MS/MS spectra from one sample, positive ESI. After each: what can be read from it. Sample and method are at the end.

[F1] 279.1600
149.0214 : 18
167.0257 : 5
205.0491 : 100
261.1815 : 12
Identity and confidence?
Ion formula C16H23O4+; adduct and structure open. A better scan would help confirm this. Much of the strong signal is not assigned to this ion. Eluted at 13.0 min.

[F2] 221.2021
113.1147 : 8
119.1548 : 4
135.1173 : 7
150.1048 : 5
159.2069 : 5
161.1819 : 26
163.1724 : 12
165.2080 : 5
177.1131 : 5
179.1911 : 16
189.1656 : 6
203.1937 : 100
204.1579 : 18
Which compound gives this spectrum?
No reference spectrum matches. Formula: undetermined. Neutral losses: C2H2O to 179.1911, C2H4O2 to 161.1819. Low-mass fragments fit 135.1173 C10H15+. Eluted at 13.1 min.

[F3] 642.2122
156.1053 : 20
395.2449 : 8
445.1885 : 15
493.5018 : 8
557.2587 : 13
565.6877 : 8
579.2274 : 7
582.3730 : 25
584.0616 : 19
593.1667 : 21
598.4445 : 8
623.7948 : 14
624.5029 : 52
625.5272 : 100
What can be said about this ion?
Likely siloxane background ion. A better scan would help confirm this. Eluted at 13.2 min.

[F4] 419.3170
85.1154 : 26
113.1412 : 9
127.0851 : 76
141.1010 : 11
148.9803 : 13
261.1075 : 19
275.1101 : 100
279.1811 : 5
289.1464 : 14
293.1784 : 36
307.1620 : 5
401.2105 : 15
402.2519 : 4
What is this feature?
Ion formula probably C26H43O4+. A better scan would help confirm this. Much of the strong signal is not assigned to this ion. Eluted at 13.2 min.

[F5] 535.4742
93.0700 : 6 C7H9+
95.0857 : 29 C7H11+
97.1014 : 15 C7H13+
107.0859 : 5 C8H11+
109.1016 : 31 C8H13+
111.1172 : 9 C8H15+
121.1017 : 23 C9H13+
123.1173 : 13 C9H15+
135.1175 : 18 C10H15+
149.1332 : 7 C11H17+
191.1803 : 12 C14H23+
209.1909 : 23 C14H25O+
253.2538 : 9 C17H33O+
535.4746 : 100 C34H63O4+ precursor
Identity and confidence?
Ion formula probably C34H63O4+. Eluted at 13.3 min.

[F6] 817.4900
283.0292 : 100
535.5344 : 27
557.5169 : 26
575.5247 : 5 C34H71O6+
What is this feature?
Ion C40H75NaO13P+, likely [M+Na]+ of C40H75O13P; structure open. Likely class: Glycerophospholipids. A better scan would help confirm this. Eluted at 13.4 min.

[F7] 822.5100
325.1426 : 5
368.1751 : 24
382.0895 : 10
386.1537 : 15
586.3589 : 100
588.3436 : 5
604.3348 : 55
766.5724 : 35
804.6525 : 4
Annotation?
Ion formula probably C48H69N3NaO7+. A better scan would help confirm this. Eluted at 13.6 min.

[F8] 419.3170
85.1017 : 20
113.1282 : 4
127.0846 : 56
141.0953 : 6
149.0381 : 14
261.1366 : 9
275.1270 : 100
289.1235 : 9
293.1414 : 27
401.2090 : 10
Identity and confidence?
Ion formula probably C26H43O4+. A better scan would help confirm this. Much of the strong signal is not assigned to this ion. Eluted at 13.6 min.

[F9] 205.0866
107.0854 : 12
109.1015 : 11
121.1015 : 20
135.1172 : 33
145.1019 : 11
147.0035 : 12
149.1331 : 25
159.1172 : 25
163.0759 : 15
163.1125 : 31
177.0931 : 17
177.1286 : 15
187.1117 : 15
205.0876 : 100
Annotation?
Ion formula C12H13O3+; adduct and structure open. A better scan would help confirm this. Eluted at 13.6 min.

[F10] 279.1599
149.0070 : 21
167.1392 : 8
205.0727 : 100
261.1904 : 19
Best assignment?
Ion formula C16H23O4+; adduct and structure open. A better scan would help confirm this. Much of the strong signal is not assigned to this ion. Eluted at 13.7 min.

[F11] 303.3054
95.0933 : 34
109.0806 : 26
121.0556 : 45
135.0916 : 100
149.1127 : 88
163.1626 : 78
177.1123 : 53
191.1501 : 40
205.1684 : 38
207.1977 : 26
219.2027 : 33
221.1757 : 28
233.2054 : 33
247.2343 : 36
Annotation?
Ion formula C22H39+; adduct and structure open. A better scan would help confirm this. Eluted at 13.7 min.

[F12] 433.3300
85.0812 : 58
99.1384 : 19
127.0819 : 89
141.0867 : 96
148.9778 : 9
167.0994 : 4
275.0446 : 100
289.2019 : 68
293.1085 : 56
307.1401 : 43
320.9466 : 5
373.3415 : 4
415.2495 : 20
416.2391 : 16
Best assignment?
Ion formula probably C27H45O4+. A better scan would help confirm this. Much of the strong signal is not assigned to this ion. Eluted at 13.8 min.

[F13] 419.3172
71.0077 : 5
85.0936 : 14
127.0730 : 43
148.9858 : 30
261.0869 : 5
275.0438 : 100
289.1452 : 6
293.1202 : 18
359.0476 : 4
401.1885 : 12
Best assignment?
Ion formula probably C26H43O4+. A better scan would help confirm this. Much of the strong signal is not assigned to this ion. Eluted at 14.0 min.

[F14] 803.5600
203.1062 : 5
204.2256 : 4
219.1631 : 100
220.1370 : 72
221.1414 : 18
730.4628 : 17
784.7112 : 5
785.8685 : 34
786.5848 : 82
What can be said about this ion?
Ion formula probably C48H73N4O6+. The selected precursor is its M+2 isotope peak. Eluted at 14.1 min.

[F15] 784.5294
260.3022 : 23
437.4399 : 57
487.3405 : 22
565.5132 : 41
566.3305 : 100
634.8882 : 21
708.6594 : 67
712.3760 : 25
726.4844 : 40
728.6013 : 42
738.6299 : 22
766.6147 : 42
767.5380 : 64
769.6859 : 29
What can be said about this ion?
Ion formula probably C48H70N3O6+. This ion alone may not settle the call. Eluted at 14.2 min.

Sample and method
Organism: Homo sapiens
Mass spectrometer: LTQ Velos ETD
Clinical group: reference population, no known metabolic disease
Material: cerebrospinal fluid
Method: LC-MS/MS lipidomics, positive mode
Study: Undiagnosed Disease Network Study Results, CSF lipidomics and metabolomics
